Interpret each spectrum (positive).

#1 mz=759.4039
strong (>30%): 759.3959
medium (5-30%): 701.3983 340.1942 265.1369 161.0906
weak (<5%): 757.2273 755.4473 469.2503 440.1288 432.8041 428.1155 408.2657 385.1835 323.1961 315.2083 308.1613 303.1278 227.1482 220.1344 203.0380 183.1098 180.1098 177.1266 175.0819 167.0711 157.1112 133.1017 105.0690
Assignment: Low-mass fragments fit 161.0906 C6H13N2O3+, 133.1017 C10H13+. It comes off at 3.2 min.

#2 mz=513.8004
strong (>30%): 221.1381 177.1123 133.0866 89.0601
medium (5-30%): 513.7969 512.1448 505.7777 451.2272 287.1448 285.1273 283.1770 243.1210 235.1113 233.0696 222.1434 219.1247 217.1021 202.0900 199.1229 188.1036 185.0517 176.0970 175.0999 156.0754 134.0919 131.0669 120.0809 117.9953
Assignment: Low-mass fragments fit 120.0809 C8H10N+, 89.0601 C4H9O2+. It comes off at 3.4 min.

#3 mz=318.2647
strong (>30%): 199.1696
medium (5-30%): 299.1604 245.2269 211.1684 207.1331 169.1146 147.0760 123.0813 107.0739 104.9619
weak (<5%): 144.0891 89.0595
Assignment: Tentative formulas, best first: C17H36NO4+, score 0.33. It comes off at 4.5 min.

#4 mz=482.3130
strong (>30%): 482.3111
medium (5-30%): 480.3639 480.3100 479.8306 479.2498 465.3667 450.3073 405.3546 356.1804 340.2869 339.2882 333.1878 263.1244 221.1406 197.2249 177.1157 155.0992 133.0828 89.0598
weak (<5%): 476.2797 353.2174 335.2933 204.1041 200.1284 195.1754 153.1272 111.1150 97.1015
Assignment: Tentative composition C23H48NO7S+. This ion alone may not settle the call. It comes off at 7.2 min.

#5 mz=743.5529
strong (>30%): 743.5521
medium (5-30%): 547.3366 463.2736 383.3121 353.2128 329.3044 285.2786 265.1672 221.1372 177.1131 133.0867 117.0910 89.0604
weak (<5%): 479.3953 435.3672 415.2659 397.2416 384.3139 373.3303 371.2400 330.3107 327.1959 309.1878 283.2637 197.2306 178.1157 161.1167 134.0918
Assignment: Likely formula C38H78O13 ([M+H]+, ion C38H79O13+). Confidence 0.77. It comes off at 7.3 min.
Possible structures for C38H78O13 [M+H]+ (probability): CCCCCCCCCCCCCCOCCOCCOCCOCCOCCOCCOCCOCCOCCOCCOCCOCCO: 46%; none of these: 54%
Peak formulas, by exact mass: m/z 89.0604 C4H9O2+; m/z 117.0910 C6H13O2+; m/z 133.0867 C6H13O3+; m/z 161.1167 C8H17O3+; m/z 177.1131 C8H17O4+; m/z 221.1372 C10H21O5+; m/z 283.2637 C18H35O2+; m/z 285.2786 C18H37O2+; m/z 309.1878 C14H29O7+; m/z 327.1959 C21H27O3+; m/z 329.3044 C20H41O3+; m/z 353.2128 C23H29O3+; m/z 371.2400 C20H35O6+; m/z 373.3303 C22H45O4+; m/z 383.3121 C23H43O4+; m/z 397.2416 C18H37O9+; m/z 435.3672 C24H51O6+; m/z 479.3953 C26H55O7+; m/z 743.5521 precursor

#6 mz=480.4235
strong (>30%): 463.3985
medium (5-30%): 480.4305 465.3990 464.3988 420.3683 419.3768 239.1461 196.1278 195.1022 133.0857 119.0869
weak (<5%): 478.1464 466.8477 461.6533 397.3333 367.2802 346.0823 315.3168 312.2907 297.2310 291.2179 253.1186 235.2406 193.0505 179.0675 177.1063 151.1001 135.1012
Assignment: Likely formula C26H54O6 ([M+NH4]+, ion C26H58NO6+). This scan alone may not settle the call. Confidence 0.84. It comes off at 8.1 min.
Possible structures for C26H54O6 [M+NH4]+ (probability): 2-[2-[2-[2-(2-hexadecoxyethoxy)ethoxy]ethoxy]ethoxy]ethanol, CCCCCCCCCCCCCCCCOCCOCCOCCOCCOCCO: 37%; none of these: 63%
Peak formulas, by exact mass: m/z 135.1012 C6H15O3+; m/z 420.3683 C23H50NO5+ (C3H8O lost); m/z 463.3985 C26H55O6+ (NH3 lost); m/z 480.4305 precursor

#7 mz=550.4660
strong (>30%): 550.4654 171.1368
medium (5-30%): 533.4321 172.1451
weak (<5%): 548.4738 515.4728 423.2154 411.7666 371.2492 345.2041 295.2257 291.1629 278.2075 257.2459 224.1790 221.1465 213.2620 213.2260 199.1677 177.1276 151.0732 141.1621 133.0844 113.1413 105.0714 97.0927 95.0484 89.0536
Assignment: Tentative composition C30H64NO7+. This ion alone may not settle the call. Confidence 0.76. It comes off at 8.7 min.
Peak formulas, by exact mass: m/z 171.1368 C10H19O2+; m/z 199.1677 C12H23O2+; m/z 550.4654 precursor

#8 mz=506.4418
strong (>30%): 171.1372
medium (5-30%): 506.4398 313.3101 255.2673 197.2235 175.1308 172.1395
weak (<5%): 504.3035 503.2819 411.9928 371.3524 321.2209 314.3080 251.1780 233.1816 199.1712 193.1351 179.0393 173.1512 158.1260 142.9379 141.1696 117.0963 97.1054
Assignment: Tentative composition C28H60NO6+. Class: Fatty Acyls. Confidence 0.61. It comes off at 8.8 min.
Peak formulas, by exact mass: m/z 171.1372 C10H19O2+; m/z 255.2673 C17H35O+; m/z 313.3101 C20H41O2+; m/z 506.4398 precursor

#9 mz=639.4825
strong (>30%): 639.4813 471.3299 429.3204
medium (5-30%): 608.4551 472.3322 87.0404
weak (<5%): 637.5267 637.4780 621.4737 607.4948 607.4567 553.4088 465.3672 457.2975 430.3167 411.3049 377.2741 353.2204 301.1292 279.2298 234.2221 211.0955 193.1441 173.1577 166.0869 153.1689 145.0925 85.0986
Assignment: Tentative formulas, best first: C38H63N4O4+, score 0.14. It comes off at 9.1 min.

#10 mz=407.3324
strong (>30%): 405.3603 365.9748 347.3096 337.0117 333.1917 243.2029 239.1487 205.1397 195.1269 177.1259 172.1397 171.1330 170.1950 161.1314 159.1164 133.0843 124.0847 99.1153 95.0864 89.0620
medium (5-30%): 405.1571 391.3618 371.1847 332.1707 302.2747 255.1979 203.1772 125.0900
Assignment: Mass differences fit C2H4O2 to 347.3096. Low-mass fragments fit 159.1164 C12H15+, 95.0864 C7H11+. It comes off at 9.1 min.

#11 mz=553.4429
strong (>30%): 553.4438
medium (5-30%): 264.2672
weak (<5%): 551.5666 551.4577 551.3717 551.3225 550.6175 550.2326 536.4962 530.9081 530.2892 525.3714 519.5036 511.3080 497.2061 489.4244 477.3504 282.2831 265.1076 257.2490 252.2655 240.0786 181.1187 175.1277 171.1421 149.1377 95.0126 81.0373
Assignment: Mass differences fit CH2O2 + H2O to 489.4244. Low-mass fragments fit 95.0126 C5H3O2+. It comes off at 9.5 min.

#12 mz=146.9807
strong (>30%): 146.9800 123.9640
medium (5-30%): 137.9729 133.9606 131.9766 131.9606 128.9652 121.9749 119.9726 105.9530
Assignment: Reads as inorganic or metal-containing ion. Confidence 0.80. It comes off at 10.0 min.

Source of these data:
Species: Homo sapiens
Acquired on: maXis
Preparation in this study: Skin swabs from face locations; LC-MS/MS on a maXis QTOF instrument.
Treatment: Colgate facial cleanser
Time: day 14, 88 hours after use
Material: facial skin swab
Title: Colgate facial cleanser longitudinal study Skin samples
MassIVE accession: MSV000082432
